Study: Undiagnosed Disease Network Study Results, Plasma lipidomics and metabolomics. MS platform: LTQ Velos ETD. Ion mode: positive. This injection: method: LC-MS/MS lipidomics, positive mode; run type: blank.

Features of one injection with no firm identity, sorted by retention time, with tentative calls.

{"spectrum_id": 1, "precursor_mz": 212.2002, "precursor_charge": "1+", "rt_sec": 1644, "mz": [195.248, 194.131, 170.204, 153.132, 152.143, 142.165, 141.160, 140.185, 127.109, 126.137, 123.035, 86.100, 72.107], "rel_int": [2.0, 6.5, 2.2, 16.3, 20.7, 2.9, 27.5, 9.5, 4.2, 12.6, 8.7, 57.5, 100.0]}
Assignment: Tentative composition C13H26NO+. A better scan would help confirm this. Some main peaks are unassigned, so the spectrum may be mixed.

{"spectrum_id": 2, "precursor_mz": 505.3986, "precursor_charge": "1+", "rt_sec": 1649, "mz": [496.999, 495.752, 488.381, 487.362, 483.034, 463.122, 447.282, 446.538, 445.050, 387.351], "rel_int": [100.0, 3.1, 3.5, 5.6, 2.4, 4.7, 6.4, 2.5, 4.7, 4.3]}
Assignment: Tentative composition C30H53N2O4+. A better scan would help confirm this. Some main peaks are unassigned, so the spectrum may be mixed.

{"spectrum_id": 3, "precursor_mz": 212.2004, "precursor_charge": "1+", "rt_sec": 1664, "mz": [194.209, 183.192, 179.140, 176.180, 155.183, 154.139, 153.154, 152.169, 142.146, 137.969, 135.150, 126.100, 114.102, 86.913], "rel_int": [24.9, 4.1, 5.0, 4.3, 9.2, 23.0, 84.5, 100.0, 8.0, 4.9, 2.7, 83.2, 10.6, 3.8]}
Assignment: Tentative composition C13H26NO+. A better scan would help confirm this. Some main peaks are unassigned, so the spectrum may be mixed.

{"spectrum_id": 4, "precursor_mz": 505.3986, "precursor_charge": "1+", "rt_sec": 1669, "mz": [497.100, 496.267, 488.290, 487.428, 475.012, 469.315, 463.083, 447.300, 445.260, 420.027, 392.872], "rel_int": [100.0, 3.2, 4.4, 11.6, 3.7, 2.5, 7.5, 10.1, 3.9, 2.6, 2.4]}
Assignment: Tentative composition C30H53N2O4+. A better scan would help confirm this. Some main peaks are unassigned, so the spectrum may be mixed.

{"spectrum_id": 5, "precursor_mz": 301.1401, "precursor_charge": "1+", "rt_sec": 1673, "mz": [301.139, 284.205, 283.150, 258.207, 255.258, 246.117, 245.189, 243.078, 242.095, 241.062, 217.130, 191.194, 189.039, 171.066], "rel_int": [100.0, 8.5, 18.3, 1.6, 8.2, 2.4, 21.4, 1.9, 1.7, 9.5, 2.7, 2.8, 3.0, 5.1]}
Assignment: Tentative composition C16H22NaO4+. A better scan would help confirm this.

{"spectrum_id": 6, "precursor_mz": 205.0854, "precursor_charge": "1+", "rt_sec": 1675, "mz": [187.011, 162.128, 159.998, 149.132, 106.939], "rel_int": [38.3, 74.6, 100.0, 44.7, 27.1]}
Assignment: Ion formula C12H13O3+; adduct and structure open. A better scan would help confirm this.

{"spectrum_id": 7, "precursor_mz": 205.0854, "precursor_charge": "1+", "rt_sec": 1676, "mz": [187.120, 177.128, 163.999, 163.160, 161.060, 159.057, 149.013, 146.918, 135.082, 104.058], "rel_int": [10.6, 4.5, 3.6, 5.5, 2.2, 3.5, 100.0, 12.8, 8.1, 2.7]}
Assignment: Ion formula C12H13O3+; adduct and structure open. A better scan would help confirm this. Some main peaks are unassigned, so the spectrum may be mixed.

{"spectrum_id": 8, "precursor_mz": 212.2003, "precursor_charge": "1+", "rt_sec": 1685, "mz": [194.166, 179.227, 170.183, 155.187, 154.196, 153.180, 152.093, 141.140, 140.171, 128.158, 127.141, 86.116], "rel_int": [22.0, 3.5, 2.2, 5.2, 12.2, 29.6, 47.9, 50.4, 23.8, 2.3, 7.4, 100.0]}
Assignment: Tentative composition C13H26NO+. Some main peaks are unassigned, so the spectrum may be mixed.

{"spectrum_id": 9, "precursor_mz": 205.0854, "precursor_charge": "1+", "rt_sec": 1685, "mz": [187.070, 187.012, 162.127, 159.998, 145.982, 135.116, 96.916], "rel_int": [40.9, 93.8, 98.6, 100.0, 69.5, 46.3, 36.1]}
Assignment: Tentative composition C12H13O3+. A better scan would help confirm this.

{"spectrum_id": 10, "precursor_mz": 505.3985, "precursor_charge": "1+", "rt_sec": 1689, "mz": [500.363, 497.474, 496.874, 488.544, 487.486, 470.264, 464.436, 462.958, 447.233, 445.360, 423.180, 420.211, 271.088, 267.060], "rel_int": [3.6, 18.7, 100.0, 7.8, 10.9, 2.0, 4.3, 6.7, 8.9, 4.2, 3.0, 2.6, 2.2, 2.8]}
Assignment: Tentative composition C30H53N2O4+. A better scan would help confirm this. Some main peaks are unassigned, so the spectrum may be mixed.

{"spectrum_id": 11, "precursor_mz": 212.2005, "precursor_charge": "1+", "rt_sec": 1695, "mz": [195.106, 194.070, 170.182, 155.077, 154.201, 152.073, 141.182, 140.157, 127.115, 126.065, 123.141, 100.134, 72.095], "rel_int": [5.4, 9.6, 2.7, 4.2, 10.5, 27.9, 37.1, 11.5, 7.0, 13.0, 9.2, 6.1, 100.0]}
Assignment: Tentative composition C13H26NO+. Some main peaks are unassigned, so the spectrum may be mixed.

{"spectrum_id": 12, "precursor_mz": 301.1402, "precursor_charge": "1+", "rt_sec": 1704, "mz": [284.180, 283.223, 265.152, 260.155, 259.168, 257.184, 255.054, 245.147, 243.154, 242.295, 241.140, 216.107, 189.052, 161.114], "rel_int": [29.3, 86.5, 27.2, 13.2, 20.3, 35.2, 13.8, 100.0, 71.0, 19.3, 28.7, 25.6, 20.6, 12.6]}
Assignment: Tentative composition C16H22NaO4+. A better scan would help confirm this.

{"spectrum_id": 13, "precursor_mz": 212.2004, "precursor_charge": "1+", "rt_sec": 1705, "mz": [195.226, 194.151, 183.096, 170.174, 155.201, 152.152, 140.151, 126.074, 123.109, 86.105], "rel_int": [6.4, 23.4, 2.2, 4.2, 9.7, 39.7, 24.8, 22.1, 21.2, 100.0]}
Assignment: Tentative composition C13H26NO+. A better scan would help confirm this. Some main peaks are unassigned, so the spectrum may be mixed.

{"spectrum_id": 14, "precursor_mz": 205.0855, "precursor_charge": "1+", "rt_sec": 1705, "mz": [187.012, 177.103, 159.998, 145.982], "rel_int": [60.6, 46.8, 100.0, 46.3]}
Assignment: Tentative composition C12H13O3+. A better scan would help confirm this.

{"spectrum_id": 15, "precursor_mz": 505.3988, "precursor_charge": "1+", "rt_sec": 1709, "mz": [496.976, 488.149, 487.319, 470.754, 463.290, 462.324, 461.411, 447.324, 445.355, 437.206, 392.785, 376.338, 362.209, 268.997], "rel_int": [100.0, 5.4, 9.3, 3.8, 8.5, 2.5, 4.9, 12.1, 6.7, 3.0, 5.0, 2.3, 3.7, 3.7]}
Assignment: Tentative composition C30H53N2O4+. A better scan would help confirm this. Some main peaks are unassigned, so the spectrum may be mixed.

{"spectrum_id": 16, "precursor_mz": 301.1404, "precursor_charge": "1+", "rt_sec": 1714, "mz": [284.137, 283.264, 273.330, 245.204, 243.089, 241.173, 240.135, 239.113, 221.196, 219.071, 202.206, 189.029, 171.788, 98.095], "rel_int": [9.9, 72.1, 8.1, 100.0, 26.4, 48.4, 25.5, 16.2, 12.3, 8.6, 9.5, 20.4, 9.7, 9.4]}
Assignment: Tentative composition C16H22NaO4+. A better scan would help confirm this.

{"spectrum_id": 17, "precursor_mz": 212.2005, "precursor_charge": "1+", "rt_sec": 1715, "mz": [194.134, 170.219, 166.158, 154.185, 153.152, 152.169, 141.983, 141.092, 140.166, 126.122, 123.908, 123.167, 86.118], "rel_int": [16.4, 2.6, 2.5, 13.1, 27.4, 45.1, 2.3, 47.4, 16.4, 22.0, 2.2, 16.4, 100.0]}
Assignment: Tentative composition C13H26NO+. Some main peaks are unassigned, so the spectrum may be mixed.

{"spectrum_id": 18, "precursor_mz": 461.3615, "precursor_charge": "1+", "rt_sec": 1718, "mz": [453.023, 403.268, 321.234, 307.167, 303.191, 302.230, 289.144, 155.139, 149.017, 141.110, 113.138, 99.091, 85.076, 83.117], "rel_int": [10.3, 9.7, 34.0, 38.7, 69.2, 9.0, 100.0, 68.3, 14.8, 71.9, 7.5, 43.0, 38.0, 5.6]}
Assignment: Unassigned.

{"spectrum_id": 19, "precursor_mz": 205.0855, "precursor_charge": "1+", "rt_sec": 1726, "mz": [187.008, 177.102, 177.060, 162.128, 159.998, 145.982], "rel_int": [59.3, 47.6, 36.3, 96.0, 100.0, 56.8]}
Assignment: Ion formula C12H13O3+; adduct and structure open. A better scan would help confirm this.

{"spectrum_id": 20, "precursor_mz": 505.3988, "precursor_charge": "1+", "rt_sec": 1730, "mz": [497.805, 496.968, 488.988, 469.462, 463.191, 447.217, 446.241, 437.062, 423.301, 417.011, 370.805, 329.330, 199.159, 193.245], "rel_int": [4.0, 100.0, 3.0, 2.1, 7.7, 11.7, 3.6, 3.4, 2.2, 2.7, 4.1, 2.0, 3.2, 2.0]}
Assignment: Tentative composition C30H53N2O4+. A better scan would help confirm this. Some main peaks are unassigned, so the spectrum may be mixed.

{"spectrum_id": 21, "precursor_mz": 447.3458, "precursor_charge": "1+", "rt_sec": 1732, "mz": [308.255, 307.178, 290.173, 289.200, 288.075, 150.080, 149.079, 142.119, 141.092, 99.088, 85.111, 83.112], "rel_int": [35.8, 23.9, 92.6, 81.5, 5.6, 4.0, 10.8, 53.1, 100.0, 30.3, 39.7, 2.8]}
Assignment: Tentative composition C28H47O4+. Some main peaks are unassigned, so the spectrum may be mixed.

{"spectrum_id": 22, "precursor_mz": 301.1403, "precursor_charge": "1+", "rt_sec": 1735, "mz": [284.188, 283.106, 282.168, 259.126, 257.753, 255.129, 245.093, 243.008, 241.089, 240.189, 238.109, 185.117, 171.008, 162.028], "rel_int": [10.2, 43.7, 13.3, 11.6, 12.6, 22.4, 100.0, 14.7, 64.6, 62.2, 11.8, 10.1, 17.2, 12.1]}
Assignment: Tentative composition C16H22NaO4+. A better scan would help confirm this.

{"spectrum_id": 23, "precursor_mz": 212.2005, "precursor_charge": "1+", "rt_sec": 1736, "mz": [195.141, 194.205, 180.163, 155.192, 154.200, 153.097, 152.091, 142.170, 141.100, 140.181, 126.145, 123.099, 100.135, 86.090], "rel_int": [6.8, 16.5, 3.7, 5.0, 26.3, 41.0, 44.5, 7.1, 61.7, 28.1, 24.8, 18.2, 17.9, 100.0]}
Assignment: Tentative composition C13H26NO+. Some main peaks are unassigned, so the spectrum may be mixed.

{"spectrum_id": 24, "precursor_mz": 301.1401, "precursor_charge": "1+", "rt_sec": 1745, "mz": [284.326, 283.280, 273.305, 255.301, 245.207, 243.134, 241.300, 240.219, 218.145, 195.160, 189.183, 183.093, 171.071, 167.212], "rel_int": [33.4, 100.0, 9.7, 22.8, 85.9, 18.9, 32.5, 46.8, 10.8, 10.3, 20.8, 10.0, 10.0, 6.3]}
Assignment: Tentative composition C16H22NaO4+. A better scan would help confirm this.

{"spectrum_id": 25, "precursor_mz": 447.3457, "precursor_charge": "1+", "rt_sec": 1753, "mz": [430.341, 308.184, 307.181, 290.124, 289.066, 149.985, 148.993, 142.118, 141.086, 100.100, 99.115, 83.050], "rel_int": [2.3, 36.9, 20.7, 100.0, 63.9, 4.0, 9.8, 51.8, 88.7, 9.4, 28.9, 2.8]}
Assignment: Tentative composition C28H47O4+. A better scan would help confirm this. Some main peaks are unassigned, so the spectrum may be mixed.

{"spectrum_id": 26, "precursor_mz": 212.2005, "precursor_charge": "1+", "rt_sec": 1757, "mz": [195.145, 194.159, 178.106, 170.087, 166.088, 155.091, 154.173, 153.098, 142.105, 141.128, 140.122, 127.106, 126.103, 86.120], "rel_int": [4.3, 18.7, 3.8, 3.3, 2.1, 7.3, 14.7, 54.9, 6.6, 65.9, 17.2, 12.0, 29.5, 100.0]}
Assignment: Tentative composition C13H26NO+. Some main peaks are unassigned, so the spectrum may be mixed.

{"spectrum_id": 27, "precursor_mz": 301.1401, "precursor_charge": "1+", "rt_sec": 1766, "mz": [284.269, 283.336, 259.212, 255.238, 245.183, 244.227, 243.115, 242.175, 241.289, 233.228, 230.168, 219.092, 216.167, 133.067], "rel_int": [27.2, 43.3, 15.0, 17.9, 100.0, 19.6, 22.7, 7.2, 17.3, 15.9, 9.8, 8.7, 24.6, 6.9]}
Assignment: Tentative composition C16H22NaO4+. A better scan would help confirm this.

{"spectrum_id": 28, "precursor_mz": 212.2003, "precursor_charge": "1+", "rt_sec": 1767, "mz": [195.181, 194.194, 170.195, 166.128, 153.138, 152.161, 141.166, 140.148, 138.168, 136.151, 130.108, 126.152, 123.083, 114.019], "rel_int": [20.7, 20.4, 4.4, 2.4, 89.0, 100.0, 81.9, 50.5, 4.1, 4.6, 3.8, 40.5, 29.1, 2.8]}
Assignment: Tentative composition C13H26NO+. A better scan would help confirm this. Some main peaks are unassigned, so the spectrum may be mixed.

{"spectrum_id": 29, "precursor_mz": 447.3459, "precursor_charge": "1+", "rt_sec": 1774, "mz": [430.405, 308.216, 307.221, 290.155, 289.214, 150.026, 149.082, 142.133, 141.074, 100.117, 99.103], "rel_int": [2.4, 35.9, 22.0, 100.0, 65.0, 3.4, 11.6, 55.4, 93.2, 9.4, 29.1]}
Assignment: Tentative composition C28H47O4+. A better scan would help confirm this. Some main peaks are unassigned, so the spectrum may be mixed.
